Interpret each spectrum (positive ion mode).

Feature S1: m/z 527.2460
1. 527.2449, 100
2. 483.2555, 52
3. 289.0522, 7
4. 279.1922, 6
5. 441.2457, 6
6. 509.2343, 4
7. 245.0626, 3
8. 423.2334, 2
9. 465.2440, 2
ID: Ion C24H40NaO11+, likely [M+Na]+ of C24H40O11; structure open. Confidence 0.76. Retention 5.3 min.
Peak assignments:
  527.2449 precursor
  509.2343 C24H38NaO10+ loss of H2O
  483.2555 C23H40NaO9+ loss of CO2
  465.2440 C23H38NaO8+ loss of CH2O3
  441.2457 C21H38NaO8+ loss of C3H2O3
  289.0522 C9H14NaO9+
  279.1922 C15H28NaO3+
  245.0626 C8H14NaO7+

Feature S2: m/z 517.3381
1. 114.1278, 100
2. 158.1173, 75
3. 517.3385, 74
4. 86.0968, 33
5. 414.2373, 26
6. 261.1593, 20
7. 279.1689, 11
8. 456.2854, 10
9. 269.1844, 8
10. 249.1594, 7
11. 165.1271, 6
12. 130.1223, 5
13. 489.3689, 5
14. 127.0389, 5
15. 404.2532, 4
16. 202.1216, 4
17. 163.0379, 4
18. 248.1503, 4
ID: Ion C28H45N4O5+, likely [M+H]+ of C28H44N4O5; structure open. Confidence 0.80. Retention 5.4 min.
Peak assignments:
  517.3385 precursor
  456.2854 C26H38N3O4+ loss of C2H7NO
  414.2373 C23H32N3O4+
  404.2532 C22H34N3O4+
  261.1593 C15H21N2O2+
  249.1594 C14H21N2O2+
  248.1503 C11H22NO5+
  165.1271 C11H17O+
  158.1173 C8H16NO2+
  130.1223 C7H16NO+
  127.0389 C6H7O3+
  114.1278 C7H16N+
  86.0968 C5H12N+

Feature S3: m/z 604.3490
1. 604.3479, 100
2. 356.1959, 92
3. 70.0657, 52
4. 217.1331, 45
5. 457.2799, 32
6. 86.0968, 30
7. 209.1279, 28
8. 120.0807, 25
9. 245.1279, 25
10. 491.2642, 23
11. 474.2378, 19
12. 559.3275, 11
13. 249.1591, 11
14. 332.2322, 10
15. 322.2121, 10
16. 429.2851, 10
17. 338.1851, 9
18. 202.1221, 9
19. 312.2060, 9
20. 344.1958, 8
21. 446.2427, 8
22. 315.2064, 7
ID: Ion C34H46N5O5+, likely [M+H]+ of C34H45N5O5; structure open. Confidence 0.81. Retention 5.4 min.
Peak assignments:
  604.3479 precursor
  559.3275 C33H43N4O4+ loss of CH3NO
  491.2642 C28H35N4O4+
  474.2378 C28H32N3O4+
  457.2799 C25H37N4O4+
  446.2427 C27H32N3O3+
  429.2851 C24H37N4O3+
  356.1959 C20H26N3O3+
  344.1958 C19H26N3O3+
  338.1851 C20H24N3O2+
  332.2322 C19H30N3O2+
  322.2121 C17H28N3O3+
  315.2064 C19H27N2O2+
  312.2060 C19H26N3O+
  249.1591 C14H21N2O2+
  245.1279 C14H17N2O2+
  217.1331 C13H17N2O+
  209.1279 C11H17N2O2+
  202.1221 C13H16NO+
  120.0807 C8H10N+
  86.0968 C5H12N+
  70.0657 C4H8N+
Structure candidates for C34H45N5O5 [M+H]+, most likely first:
  CCC(C)C1NC(=O)C(NC(=O)C2CCCN2C(=O)C(N)Cc2ccccc2)C(C(C)C)Oc2ccc(cc2)C=CNC1=O (in silico), p=0.05
  CC(C)CC1NC(=O)C(NC(=O)C2CCCN2C(=O)C(N)Cc2ccccc2)C(C(C)C)Oc2ccc(cc2)C=CNC1=O (in silico), p=0.05
  something else, p=0.90

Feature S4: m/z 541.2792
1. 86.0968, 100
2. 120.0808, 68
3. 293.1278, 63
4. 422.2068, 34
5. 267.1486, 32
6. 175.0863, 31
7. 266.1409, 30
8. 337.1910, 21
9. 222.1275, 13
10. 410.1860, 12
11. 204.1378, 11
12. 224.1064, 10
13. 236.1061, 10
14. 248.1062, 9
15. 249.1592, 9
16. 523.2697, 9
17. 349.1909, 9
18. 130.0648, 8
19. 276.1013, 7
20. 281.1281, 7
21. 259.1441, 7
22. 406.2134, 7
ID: Ion C32H37N4O4+, likely [M+H]+ of C32H36N4O4; structure open. Confidence 0.75. Retention 5.4 min.
Peak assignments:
  523.2697 C32H35N4O3+ loss of H2O
  422.2068 C24H28N3O4+
  410.1860 C26H24N3O2+
  406.2134 C24H28N3O3+
  349.1909 C22H25N2O2+
  337.1910 C21H25N2O2+
  293.1278 C18H17N2O2+
  281.1281 C17H17N2O2+
  276.1013 C18H14NO2+
  267.1486 C17H19N2O+
  266.1409 C17H18N2O+•
  259.1441 C15H19N2O2+
  249.1592 C14H21N2O2+
  248.1062 C17H14NO+
  224.1064 C15H14NO+
  222.1275 C16H16N+
  204.1378 C13H18NO+
  175.0863 C10H11N2O+
  130.0648 C9H8N+
  120.0808 C8H10N+
  86.0968 C5H12N+
Structure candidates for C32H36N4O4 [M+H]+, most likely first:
  CCC(C)C1NC(=O)C(NC(=O)C(N)Cc2ccccc2)C(c2ccccc2)Oc2ccc(cc2)C=CNC1=O (in silico), p=0.09
  CC(C)CC1NC(=O)C(NC(=O)C(N)Cc2ccccc2)C(c2ccccc2)Oc2ccc(cc2)C=CNC1=O (in silico), p=0.03
  something else, p=0.88

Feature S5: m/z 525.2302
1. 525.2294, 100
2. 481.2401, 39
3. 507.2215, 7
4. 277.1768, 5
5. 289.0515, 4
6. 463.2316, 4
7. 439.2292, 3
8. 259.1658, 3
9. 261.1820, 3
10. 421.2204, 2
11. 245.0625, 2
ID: Ion C24H38NaO11+, likely [M+Na]+ of C24H38O11; structure open. A better scan would help confirm this. Confidence 0.91. Retention 5.4 min.
Peak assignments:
  525.2294 precursor
  507.2215 C24H36NaO10+ loss of H2O
  481.2401 C23H38NaO9+ loss of CO2
  463.2316 C23H36NaO8+ loss of CH2O3
  439.2292 C21H36NaO8+ loss of C3H2O3
  277.1768 C15H26NaO3+
  261.1820 C15H26NaO2+
  259.1658 C15H24NaO2+
  245.0625 C8H14NaO7+

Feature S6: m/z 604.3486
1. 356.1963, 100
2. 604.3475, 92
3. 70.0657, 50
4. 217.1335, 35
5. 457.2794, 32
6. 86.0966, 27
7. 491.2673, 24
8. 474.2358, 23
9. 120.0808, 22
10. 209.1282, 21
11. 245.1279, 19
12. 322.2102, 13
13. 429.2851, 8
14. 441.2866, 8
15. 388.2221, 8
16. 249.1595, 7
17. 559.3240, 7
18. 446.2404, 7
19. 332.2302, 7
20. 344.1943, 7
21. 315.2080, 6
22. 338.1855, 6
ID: Ion C34H46N5O5+, likely [M+H]+ of C34H45N5O5; structure open. Confidence 0.81. Retention 5.4 min.
Peak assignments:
  604.3475 precursor
  457.2794 C25H37N4O4+
  446.2404 C22H32N5O5+
  441.2866 C25H37N4O3+
  429.2851 C24H37N4O3+
  388.2221 C21H30N3O4+
  356.1963 C20H26N3O3+
  344.1943 C14H26N5O5+
  338.1855 C20H24N3O2+
  332.2302 C14H30N5O4+
  322.2102 C12H28N5O5+
  315.2080 C19H27N2O2+
  249.1595 C14H21N2O2+
  245.1279 C14H17N2O2+
  217.1335 C13H17N2O+
  209.1282 C11H17N2O2+
  120.0808 C8H10N+
  86.0966 C5H12N+
  70.0657 C4H8N+
Structure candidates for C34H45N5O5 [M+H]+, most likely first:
  CCC(C)C1NC(=O)C(NC(=O)C2CCCN2C(=O)C(N)Cc2ccccc2)C(C(C)C)Oc2ccc(cc2)C=CNC1=O (in silico), p=0.05
  CC(C)CC1NC(=O)C(NC(=O)C2CCCN2C(=O)C(N)Cc2ccccc2)C(C(C)C)Oc2ccc(cc2)C=CNC1=O (in silico), p=0.05
  something else, p=0.90

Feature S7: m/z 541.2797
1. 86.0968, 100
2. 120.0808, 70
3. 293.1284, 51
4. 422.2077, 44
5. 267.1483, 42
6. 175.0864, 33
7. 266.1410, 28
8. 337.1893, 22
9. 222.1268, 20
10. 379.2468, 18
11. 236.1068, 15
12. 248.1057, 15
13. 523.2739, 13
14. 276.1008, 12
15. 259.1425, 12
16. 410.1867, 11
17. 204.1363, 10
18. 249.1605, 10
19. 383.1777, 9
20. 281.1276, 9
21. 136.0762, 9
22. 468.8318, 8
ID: Ion C32H37N4O4+, likely [M+H]+ of C32H36N4O4; structure open. Confidence 0.74. Retention 5.4 min.
Peak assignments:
  422.2077 C24H28N3O4+
  410.1867 C26H24N3O2+
  383.1777 C25H23N2O2+
  293.1284 C18H17N2O2+
  281.1276 C17H17N2O2+
  267.1483 C17H19N2O+
  266.1410 C17H18N2O+•
  249.1605 C14H21N2O2+
  236.1068 C16H14NO+
  222.1268 C16H16N+
  175.0864 C10H11N2O+
  136.0762 C8H10NO+
  120.0808 C8H10N+
  86.0968 C5H12N+
Structure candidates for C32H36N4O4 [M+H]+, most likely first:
  CCC(C)C1NC(=O)C(NC(=O)C(N)Cc2ccccc2)C(c2ccccc2)Oc2ccc(cc2)C=CNC1=O (in silico), p=0.09
  CC(C)CC1NC(=O)C(NC(=O)C(N)Cc2ccccc2)C(c2ccccc2)Oc2ccc(cc2)C=CNC1=O (in silico), p=0.03
  something else, p=0.88

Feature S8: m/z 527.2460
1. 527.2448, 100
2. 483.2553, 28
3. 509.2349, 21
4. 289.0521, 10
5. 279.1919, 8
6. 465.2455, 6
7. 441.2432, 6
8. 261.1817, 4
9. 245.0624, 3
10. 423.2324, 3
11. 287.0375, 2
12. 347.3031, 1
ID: Ion C24H40NaO11+, likely [M+Na]+ of C24H40O11; structure open. Confidence 0.73. Retention 5.4 min.
Peak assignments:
  527.2448 precursor
  509.2349 C24H38NaO10+ loss of H2O
  483.2553 C23H40NaO9+ loss of CO2
  465.2455 C23H38NaO8+ loss of CH2O3
  289.0521 C9H14NaO9+
  287.0375 C9H12NaO9+
  279.1919 C15H28NaO3+
  261.1817 C15H26NaO2+
  245.0624 C8H14NaO7+

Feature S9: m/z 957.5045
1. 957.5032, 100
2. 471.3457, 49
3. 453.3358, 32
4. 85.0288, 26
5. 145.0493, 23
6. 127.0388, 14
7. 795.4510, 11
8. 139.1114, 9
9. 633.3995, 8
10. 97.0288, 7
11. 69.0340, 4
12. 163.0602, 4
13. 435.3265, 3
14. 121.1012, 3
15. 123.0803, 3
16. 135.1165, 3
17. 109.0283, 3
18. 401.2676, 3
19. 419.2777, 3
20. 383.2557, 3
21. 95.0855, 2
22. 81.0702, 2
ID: Ion C48H77O19+, likely [M+H]+ of C48H76O19; structure open. Confidence 0.84. Retention 5.4 min.
Peak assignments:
  957.5032 precursor
  795.4510 C42H67O14+
  633.3995 C36H57O9+
  471.3457 C30H47O4+
  453.3358 C30H45O3+
  435.3265 C30H43O2+
  419.2777 C25H39O5+
  401.2676 C25H37O4+
  163.0602 C6H11O5+
  145.0493 C6H9O4+
  139.1114 C9H15O+
  135.1165 C10H15+
  127.0388 C6H7O3+
  123.0803 C8H11O+
  121.1012 C9H13+
  109.0283 C6H5O2+
  97.0288 C5H5O2+
  95.0855 C7H11+
  85.0288 C4H5O2+
  81.0702 C6H9+
  69.0340 C4H5O+

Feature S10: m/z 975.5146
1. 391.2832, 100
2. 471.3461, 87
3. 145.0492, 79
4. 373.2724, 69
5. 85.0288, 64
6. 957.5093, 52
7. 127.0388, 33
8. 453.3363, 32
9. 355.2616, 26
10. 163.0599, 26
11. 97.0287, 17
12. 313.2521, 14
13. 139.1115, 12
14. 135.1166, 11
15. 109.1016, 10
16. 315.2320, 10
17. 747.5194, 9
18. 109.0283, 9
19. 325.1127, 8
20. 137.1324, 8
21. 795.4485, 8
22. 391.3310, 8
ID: Ion C48H79O20+, likely [M+H]+ of C48H78O20; structure open. Confidence 0.82. Retention 5.4 min.
Peak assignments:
  957.5093 C48H77O19+ loss of H2O
  471.3461 C30H47O4+
  453.3363 C30H45O3+
  391.2832 C24H39O4+
  373.2724 C24H37O3+
  325.1127 C12H21O10+
  315.2320 C21H31O2+
  313.2521 C22H33O+
  163.0599 C6H11O5+
  145.0492 C6H9O4+
  139.1115 C9H15O+
  137.1324 C10H17+
  135.1166 C10H15+
  127.0388 C6H7O3+
  109.1016 C8H13+
  109.0283 C6H5O2+
  97.0287 C5H5O2+
  85.0288 C4H5O2+

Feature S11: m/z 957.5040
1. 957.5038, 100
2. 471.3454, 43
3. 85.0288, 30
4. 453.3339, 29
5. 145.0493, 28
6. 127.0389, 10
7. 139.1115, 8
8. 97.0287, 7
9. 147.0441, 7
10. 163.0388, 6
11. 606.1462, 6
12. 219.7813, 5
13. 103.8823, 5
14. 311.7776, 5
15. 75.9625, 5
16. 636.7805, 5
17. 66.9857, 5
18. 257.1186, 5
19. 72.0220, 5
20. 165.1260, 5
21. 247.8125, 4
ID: Best ion formula, uncertain: C48H77O19+. Confidence 0.81. Retention 5.4 min.
Peak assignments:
  957.5038 precursor
  606.1462 C24H30O18+•
  471.3454 C30H47O4+
  257.1186 C16H17O3+
  163.0388 C9H7O3+
  147.0441 C9H7O2+
  145.0493 C6H9O4+
  139.1115 C9H15O+
  127.0389 C6H7O3+
  97.0287 C5H5O2+
  85.0288 C4H5O2+
Structure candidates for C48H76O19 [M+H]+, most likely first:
  CC1(C)CCC2(C(=O)OC3OC(CO)C(O)C(O)C3O)CCC3(C)C(=CCC4C5(C)CCC(OC6OC(CO)C(O)C(O)C6OC6OC(CO)C(O)C(O)C6O)C(C)(C=O)C5CCC43C)C2C1, p=0.05
  CC1(C)CCC2(C(=O)O)CCC3(C)C(=CCC4C5(C)CCC(OC6OC(C(=O)O)C(O)C(OC7OC(CO)C(O)C(O)C7OC7OC(CO)C(O)C(O)C7O)C6O)C(C)(C)C5CCC43C)C2C1, p=0.05
  CC1(C)CCC2(C(=O)OC3OC(COC4OC(CO)C(O)C(O)C4O)C(O)C(O)C3OC3OC(CO)C(O)C(O)C3O)CCC3(C)C(=CCC4C5(C)CCC(O)C(C)(C=O)C5CCC43C)C2C1, p=0.04
  something else, p=0.86

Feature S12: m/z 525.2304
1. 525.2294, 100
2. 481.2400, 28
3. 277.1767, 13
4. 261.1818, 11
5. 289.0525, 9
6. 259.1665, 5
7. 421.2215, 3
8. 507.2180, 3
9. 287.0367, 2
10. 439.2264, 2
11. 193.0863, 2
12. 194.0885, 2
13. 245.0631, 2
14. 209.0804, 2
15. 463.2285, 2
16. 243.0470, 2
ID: Ion C24H38NaO11+, likely [M+Na]+ of C24H38O11; structure open. A better scan would help confirm this. Confidence 0.91. Retention 5.4 min.
Peak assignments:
  525.2294 precursor
  507.2180 C24H36NaO10+ loss of H2O
  481.2400 C23H38NaO9+ loss of CO2
  463.2285 C23H36NaO8+ loss of CH2O3
  289.0525 C9H14NaO9+
  287.0367 C9H12NaO9+
  277.1767 C15H26NaO3+
  261.1818 C15H26NaO2+
  259.1665 C15H24NaO2+
  245.0631 C8H14NaO7+
  243.0470 C8H12NaO7+
  209.0804 C11H13O4+
  193.0863 C11H13O3+

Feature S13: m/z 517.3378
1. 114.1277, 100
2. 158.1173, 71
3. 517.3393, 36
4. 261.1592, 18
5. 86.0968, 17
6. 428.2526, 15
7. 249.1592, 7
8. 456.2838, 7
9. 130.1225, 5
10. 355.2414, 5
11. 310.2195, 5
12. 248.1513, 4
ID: Ion C28H45N4O5+, likely [M+H]+ of C28H44N4O5; structure open. Confidence 0.81. Retention 5.4 min.
Peak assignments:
  517.3393 precursor
  456.2838 C26H38N3O4+ loss of C2H7NO
  428.2526 C24H34N3O4+ loss of C4H11NO
  261.1592 C15H21N2O2+
  249.1592 C14H21N2O2+
  158.1173 C8H16NO2+
  130.1225 C7H16NO+
  114.1277 C7H16N+
  86.0968 C5H12N+

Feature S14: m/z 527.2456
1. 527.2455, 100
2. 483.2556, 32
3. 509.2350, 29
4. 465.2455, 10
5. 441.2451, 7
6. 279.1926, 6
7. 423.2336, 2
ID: Ion C24H40NaO11+, likely [M+Na]+ of C24H40O11; structure open. Confidence 0.74. Retention 5.5 min.
Peak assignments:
  527.2455 precursor
  509.2350 C24H38NaO10+ loss of H2O
  483.2556 C23H40NaO9+ loss of CO2
  465.2455 C23H38NaO8+ loss of CH2O3
  441.2451 C21H38NaO8+ loss of C3H2O3
  423.2336 C21H36NaO7+
  279.1926 C15H28NaO3+

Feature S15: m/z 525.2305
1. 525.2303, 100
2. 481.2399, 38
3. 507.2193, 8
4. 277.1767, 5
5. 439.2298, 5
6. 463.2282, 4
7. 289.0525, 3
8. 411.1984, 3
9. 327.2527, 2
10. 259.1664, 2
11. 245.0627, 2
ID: Ion C24H38NaO11+, likely [M+Na]+ of C24H38O11; structure open. Confidence 0.90. Retention 5.5 min.
Peak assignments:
  525.2303 precursor
  507.2193 C24H36NaO10+ loss of H2O
  481.2399 C23H38NaO9+ loss of CO2
  463.2282 C23H36NaO8+ loss of CH2O3
  439.2298 C21H36NaO8+ loss of C3H2O3
  411.1984 C19H32NaO8+
  327.2527 C19H35O4+
  289.0525 C9H14NaO9+
  277.1767 C15H26NaO3+
  259.1664 C15H24NaO2+
  245.0627 C8H14NaO7+

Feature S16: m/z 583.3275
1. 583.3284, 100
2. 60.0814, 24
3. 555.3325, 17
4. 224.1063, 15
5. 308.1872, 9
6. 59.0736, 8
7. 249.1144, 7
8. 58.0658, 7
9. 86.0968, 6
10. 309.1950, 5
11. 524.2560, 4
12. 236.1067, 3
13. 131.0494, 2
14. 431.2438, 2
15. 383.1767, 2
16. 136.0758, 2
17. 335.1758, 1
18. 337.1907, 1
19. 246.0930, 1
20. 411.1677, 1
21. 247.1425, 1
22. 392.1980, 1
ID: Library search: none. No confident formula. Precursor loses CO to 555.3325, C3H9N to 524.2560. Fragments with one fitting formula: 136.0758 C8H10NO+, 86.0968 C5H12N+, 60.0814 C3H10N+, 58.0658 C3H8N+. Often a marker: 86.0968 (leucine or isoleucine immonium); isomers are possible. Retention 5.5 min.

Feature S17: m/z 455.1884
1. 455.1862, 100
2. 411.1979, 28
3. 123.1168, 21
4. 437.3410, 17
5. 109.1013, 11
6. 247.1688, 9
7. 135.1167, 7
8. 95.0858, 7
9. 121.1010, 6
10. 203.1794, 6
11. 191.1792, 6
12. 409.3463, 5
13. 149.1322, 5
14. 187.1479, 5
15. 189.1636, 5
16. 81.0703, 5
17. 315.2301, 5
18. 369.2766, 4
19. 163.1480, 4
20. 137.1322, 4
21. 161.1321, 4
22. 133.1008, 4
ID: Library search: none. No confident formula. Precursor loses CO2 to 411.1979. Fragments with one fitting formula: 163.1480 C12H19+, 161.1321 C12H17+, 149.1322 C11H17+, 137.1322 C10H17+, 135.1167 C10H15+, 133.1008 C10H13+, 123.1168 C9H15+, 121.1010 C9H13+, 109.1013 C8H13+, 95.0858 C7H11+, 81.0703 C6H9+. Retention 5.5 min.

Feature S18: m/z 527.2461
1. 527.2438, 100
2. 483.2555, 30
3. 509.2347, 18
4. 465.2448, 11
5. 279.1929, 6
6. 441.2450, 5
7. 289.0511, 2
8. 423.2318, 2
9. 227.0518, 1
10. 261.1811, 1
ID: Ion C24H40NaO11+, likely [M+Na]+ of C24H40O11; structure open. Confidence 0.73. Retention 5.6 min.
Peak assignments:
  527.2438 precursor
  509.2347 C24H38NaO10+ loss of H2O
  483.2555 C23H40NaO9+ loss of CO2
  465.2448 C23H38NaO8+ loss of CH2O3
  441.2450 C21H38NaO8+ loss of C3H2O3
  279.1929 C15H28NaO3+
  227.0518 C8H12NaO6+

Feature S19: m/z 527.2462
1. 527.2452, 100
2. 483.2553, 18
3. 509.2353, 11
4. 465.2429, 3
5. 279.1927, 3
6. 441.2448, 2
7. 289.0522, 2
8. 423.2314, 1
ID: Ion C24H40NaO11+, likely [M+Na]+ of C24H40O11; structure open. Confidence 0.74. Retention 5.6 min.
Peak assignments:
  527.2452 precursor
  509.2353 C24H38NaO10+ loss of H2O
  483.2553 C23H40NaO9+ loss of CO2
  441.2448 C21H38NaO8+ loss of C3H2O3
  289.0522 C9H14NaO9+
  279.1927 C15H28NaO3+

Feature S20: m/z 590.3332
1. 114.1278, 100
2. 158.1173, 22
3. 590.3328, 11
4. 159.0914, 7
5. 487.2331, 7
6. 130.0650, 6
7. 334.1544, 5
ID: Best ion formula, uncertain: C33H44N5O5+. Confidence 0.70. Retention 5.6 min.
Peak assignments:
  590.3328 precursor
  487.2331 C28H31N4O4+
  334.1544 C20H20N3O2+
  159.0914 C10H11N2+
  158.1173 C8H16NO2+
  130.0650 C9H8N+
  114.1278 C7H16N+

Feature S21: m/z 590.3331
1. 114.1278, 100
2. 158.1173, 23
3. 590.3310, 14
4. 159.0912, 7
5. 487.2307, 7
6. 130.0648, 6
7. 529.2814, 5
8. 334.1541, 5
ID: Best ion formula, uncertain: C33H44N5O5+. Confidence 0.70. Retention 5.6 min.
Peak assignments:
  590.3310 precursor
  529.2814 C31H37N4O4+ loss of C2H7NO
  334.1541 C20H20N3O2+
  159.0912 C10H11N2+
  158.1173 C8H16NO2+
  130.0648 C9H8N+
  114.1278 C7H16N+

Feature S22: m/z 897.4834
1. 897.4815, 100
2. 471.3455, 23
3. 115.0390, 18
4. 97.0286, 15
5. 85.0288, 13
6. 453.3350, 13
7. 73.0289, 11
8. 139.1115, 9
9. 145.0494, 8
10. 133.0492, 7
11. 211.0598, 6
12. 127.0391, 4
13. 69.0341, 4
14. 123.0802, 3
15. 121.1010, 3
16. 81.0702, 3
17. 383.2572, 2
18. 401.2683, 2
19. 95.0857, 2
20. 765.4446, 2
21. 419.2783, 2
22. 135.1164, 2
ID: Ion C46H73O17+, likely [M+H]+ of C46H72O17; structure open. Confidence 0.78. Retention 5.6 min.
Peak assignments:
  897.4815 precursor
  765.4446 C41H65O13+
  471.3455 C30H47O4+
  453.3350 C30H45O3+
  419.2783 C25H39O5+
  401.2683 C25H37O4+
  383.2572 C25H35O3+
  211.0598 C10H11O5+
  145.0494 C6H9O4+
  139.1115 C9H15O+
  135.1164 C10H15+
  133.0492 C5H9O4+
  127.0391 C6H7O3+
  123.0802 C8H11O+
  121.1010 C9H13+
  115.0390 C5H7O3+
  97.0286 C5H5O2+
  95.0857 C7H11+
  85.0288 C4H5O2+
  81.0702 C6H9+
  73.0289 C3H5O2+
  69.0341 C4H5O+

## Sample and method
Organism or sample type: Ceanothus americanus
MS platform: Orbitrap Fusion
Setting: botanical garden, adult live plants
Material: leaf
Dataset: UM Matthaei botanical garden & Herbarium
Tags: Plant peptides
